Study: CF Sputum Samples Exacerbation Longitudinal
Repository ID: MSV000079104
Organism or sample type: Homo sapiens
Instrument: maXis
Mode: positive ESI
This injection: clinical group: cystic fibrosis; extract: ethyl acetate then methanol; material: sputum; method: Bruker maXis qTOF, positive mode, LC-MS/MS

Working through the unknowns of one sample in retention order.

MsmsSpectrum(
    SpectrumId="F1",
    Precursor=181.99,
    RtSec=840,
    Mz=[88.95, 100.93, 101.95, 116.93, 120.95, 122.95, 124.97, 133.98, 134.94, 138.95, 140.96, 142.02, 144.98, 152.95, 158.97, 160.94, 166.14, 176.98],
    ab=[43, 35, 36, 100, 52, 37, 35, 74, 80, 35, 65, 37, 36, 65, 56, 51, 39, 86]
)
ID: Likely inorganic or metal-containing ion. (p = 0.65)

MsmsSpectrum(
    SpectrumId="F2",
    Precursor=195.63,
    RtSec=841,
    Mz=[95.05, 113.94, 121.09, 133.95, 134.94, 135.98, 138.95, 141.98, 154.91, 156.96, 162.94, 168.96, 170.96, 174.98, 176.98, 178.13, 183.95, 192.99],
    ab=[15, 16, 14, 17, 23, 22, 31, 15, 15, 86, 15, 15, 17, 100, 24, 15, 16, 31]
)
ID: Likely inorganic or metal-containing ion. (p = 0.65)

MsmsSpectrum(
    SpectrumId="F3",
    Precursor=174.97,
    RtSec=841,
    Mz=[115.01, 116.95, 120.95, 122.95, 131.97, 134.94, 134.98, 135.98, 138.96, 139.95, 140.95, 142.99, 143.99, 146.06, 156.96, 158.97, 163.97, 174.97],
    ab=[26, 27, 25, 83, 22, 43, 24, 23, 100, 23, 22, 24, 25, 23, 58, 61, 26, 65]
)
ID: Likely inorganic or metal-containing ion. (p = 0.65)

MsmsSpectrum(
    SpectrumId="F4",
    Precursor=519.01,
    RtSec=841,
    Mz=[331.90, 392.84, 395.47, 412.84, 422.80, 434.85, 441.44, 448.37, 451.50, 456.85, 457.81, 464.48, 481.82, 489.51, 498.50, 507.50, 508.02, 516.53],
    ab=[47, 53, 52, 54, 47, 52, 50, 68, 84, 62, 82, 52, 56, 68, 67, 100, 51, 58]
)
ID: Likely inorganic or metal-containing ion. (p = 0.65)
